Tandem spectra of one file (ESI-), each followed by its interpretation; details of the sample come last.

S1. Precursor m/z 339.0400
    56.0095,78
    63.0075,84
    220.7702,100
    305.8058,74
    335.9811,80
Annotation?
Likely inorganic or metal-containing ion. Estimated probability 0.65.

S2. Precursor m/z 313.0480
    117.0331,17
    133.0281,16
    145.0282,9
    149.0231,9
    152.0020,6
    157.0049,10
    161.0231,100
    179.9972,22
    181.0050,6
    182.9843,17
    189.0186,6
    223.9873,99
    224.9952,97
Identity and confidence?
Ion C14H14ClO6-, likely [M-H]- of C14H15ClO6; structure open. Likely class: Isocoumarins and derivatives. Estimated probability 0.98.
Annotated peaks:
- 223.9873 = C10H5ClO4-•
- 224.9952 = C10H6ClO4- (loss of C4H8O2)
Candidates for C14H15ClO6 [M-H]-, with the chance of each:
- CC(O)CC(O)Cc1cc2c(Cl)c(O)cc(O)c2c(=O)o1, p=35%
- CC(O)CC(O)Cc1cc2cc(O)c(Cl)c(O)c2c(=O)o1 (in silico), p=9%
- other, p=56%

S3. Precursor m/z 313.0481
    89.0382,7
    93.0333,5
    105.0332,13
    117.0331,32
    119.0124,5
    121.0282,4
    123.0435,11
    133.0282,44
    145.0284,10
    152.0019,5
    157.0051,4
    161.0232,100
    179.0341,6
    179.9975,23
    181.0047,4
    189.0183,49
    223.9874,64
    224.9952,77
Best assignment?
Ion C14H14ClO6-, likely [M-H]- of C14H15ClO6; structure open.

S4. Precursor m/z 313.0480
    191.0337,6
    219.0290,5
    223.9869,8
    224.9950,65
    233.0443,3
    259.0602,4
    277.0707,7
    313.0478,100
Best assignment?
Ion C14H14ClO6-, likely [M-H]- of C14H15ClO6; structure open.

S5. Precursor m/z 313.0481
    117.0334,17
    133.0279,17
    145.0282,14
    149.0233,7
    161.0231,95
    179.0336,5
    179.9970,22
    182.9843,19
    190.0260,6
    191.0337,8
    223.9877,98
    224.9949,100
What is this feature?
Composition C14H14ClO6-; not identified further.

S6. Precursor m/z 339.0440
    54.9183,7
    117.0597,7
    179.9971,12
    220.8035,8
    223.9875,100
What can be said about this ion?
Likely inorganic or metal-containing ion. Estimated probability 0.65.

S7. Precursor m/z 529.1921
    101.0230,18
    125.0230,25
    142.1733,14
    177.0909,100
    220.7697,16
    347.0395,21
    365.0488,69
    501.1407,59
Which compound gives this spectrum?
Best ion formula, uncertain: C24H33O13-. A better scan would help confirm this. Some main peaks are unassigned, so the spectrum may be mixed.

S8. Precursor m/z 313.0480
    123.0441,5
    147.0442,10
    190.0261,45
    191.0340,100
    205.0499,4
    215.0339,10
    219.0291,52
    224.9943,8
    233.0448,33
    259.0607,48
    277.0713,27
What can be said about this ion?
Ion C14H14ClO6-, likely [M-H]- of C14H15ClO6; structure open. Likely class: Isocoumarins and derivatives. Estimated probability 0.85.
Annotated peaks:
- 147.0442 = C9H7O2-
- 205.0499 = C11H9O4-
- 219.0291 = C11H7O5- (loss of C3H7ClO)
- 233.0448 = C12H9O5- (loss of C2H5ClO)
- 259.0607 = C14H11O5- (loss of H3ClO)
- 277.0713 = C14H13O6- (loss of HCl)
Candidates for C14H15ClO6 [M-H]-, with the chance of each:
- CC(O)C(Cl)C(O)Cc1cc2cc(O)cc(O)c2c(=O)o1 (in silico), p=14%
- CC(O)C(O)C(Cl)Cc1cc2cc(O)cc(O)c2c(=O)o1, p=6%
- other, p=80%

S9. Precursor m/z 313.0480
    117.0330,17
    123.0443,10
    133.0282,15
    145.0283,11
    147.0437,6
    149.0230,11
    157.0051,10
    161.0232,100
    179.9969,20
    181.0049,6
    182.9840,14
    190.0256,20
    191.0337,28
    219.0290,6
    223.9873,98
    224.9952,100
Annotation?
Ion C14H14ClO6-, likely [M-H]- of C14H15ClO6; structure open.

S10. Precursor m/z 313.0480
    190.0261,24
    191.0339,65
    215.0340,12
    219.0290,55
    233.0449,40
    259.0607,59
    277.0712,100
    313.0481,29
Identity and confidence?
Ion C14H14ClO6-, likely [M-H]- of C14H15ClO6; structure open. Likely class: Isocoumarins and derivatives. Estimated probability 0.85.
Annotated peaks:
- 215.0340 = C12H7O4- (loss of C2H7ClO2)
- 219.0290 = C11H7O5- (loss of C3H7ClO)
- 233.0449 = C12H9O5- (loss of C2H5ClO)
- 259.0607 = C14H11O5- (loss of H3ClO)
- 277.0712 = C14H13O6- (loss of HCl)
- 313.0481 = precursor
Candidates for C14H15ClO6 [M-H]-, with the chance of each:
- CC(O)C(Cl)C(O)Cc1cc2cc(O)cc(O)c2c(=O)o1 (in silico), p=14%
- CC(O)C(O)C(Cl)Cc1cc2cc(O)cc(O)c2c(=O)o1, p=6%
- other, p=80%

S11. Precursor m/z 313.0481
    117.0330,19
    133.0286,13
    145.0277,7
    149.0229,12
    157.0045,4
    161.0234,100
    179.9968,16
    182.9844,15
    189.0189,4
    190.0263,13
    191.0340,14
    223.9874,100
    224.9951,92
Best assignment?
[M-H]- of C14H15ClO6; a weak lead is CC(O)CC(O)Cc1cc2c(Cl)c(O)cc(O)c2c(=O)o1 or something close to it. Likely class: Isocoumarins and derivatives. Estimated probability 0.50.
Annotated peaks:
- 133.0286 = C8H5O2-
- 190.0263 = C10H6O4-•
- 223.9874 = C10H5ClO4-•
- 224.9951 = C10H6ClO4- (loss of C4H8O2)
Candidates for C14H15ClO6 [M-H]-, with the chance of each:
- CC(O)CC(O)Cc1cc2c(Cl)c(O)cc(O)c2c(=O)o1, p=35%
- CC(O)CC(O)Cc1cc2cc(O)c(Cl)c(O)c2c(=O)o1 (in silico), p=9%
- other, p=56%

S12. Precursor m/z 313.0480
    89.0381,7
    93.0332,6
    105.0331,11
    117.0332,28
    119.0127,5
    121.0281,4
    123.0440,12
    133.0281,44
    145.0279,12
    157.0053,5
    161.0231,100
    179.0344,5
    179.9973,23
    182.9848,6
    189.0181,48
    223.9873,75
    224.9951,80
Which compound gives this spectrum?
Ion C14H14ClO6-, likely [M-H]- of C14H15ClO6; structure open.

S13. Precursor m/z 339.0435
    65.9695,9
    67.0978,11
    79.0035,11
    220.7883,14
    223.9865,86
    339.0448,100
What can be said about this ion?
Likely inorganic or metal-containing ion. Estimated probability 0.65.

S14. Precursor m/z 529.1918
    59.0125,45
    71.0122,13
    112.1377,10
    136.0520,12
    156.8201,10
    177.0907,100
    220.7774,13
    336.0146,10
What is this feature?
Best ion formula, uncertain: C24H33O13-. A better scan would help confirm this.

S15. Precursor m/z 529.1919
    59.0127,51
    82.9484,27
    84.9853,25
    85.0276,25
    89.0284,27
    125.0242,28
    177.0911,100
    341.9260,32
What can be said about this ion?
Best ion formula, uncertain: C24H33O13-. A better scan would help confirm this.

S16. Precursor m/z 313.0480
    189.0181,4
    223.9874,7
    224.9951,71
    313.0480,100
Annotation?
Ion C14H14ClO6-, likely [M-H]- of C14H15ClO6; structure open. A better scan would help confirm this. Estimated probability 0.90.
Annotated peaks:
- 223.9874 = C10H5ClO4-•
- 224.9951 = C10H6ClO4- (loss of C4H8O2)
- 313.0480 = precursor
Candidates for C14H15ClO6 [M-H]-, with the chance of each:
- CC(O)CC(O)Cc1cc2c(Cl)c(O)cc(O)c2c(=O)o1, p=31%
- CC(O)CC(O)Cc1cc2cc(O)c(Cl)c(O)c2c(=O)o1 (in silico), p=8%
- other, p=61%

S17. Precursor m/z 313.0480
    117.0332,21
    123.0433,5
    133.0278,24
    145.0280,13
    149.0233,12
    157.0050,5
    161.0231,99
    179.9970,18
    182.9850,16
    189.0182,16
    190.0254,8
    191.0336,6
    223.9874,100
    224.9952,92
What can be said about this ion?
[M-H]- of C14H15ClO6; a weak lead is CC(O)CC(O)Cc1cc2c(Cl)c(O)cc(O)c2c(=O)o1 or something close to it. Estimated probability 0.50.
Annotated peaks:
- 182.9850 = C8H4ClO3-
- 223.9874 = C10H5ClO4-•
- 224.9952 = C10H6ClO4- (loss of C4H8O2)
Candidates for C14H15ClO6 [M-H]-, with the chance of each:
- CC(O)CC(O)Cc1cc2c(Cl)c(O)cc(O)c2c(=O)o1, p=35%
- CC(O)CC(O)Cc1cc2cc(O)c(Cl)c(O)c2c(=O)o1 (in silico), p=9%
- other, p=56%

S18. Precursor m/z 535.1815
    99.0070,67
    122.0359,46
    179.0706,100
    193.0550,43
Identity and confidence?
Composition C26H31O12-; not identified further.

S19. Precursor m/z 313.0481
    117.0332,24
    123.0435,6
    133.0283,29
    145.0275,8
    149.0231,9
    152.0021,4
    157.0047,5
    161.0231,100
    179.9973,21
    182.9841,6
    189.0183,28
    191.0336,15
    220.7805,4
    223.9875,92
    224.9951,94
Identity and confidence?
Ion C14H14ClO6-, likely [M-H]- of C14H15ClO6; structure open.

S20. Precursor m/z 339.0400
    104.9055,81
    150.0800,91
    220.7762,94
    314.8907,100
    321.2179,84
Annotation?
Likely inorganic or metal-containing ion. Estimated probability 0.65.

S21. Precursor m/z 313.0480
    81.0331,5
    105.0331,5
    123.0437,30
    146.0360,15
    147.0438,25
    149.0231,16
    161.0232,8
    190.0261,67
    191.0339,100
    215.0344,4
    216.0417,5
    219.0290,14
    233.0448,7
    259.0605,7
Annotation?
Ion C14H14ClO6-, likely [M+Cl]- of C14H14O6; structure open.

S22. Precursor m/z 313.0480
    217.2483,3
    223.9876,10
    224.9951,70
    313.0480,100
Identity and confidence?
Ion C14H14ClO6-, likely [M-H]- of C14H15ClO6; structure open. A better scan would help confirm this. Estimated probability 0.89.
Annotated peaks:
- 223.9876 = C10H5ClO4-•
- 224.9951 = C10H6ClO4- (loss of C4H8O2)
- 313.0480 = precursor
Candidates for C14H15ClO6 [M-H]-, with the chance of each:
- CC(O)CC(O)Cc1cc2c(Cl)c(O)cc(O)c2c(=O)o1, p=31%
- CC(O)CC(O)Cc1cc2cc(O)c(Cl)c(O)c2c(=O)o1 (in silico), p=8%
- other, p=61%

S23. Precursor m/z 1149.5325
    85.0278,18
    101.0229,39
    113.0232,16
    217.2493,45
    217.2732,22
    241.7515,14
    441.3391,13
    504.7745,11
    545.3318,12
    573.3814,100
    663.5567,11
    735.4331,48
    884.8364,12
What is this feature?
Best ion formula, uncertain: C54H85O26-. Some main peaks are unassigned, so the spectrum may be mixed.

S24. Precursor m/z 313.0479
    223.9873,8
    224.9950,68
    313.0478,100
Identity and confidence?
Ion C14H14ClO6-, likely [M-H]- of C14H15ClO6; structure open.

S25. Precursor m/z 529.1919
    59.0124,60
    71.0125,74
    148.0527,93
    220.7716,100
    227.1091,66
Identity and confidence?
Best ion formula, uncertain: C24H33O13-. A better scan would help confirm this.
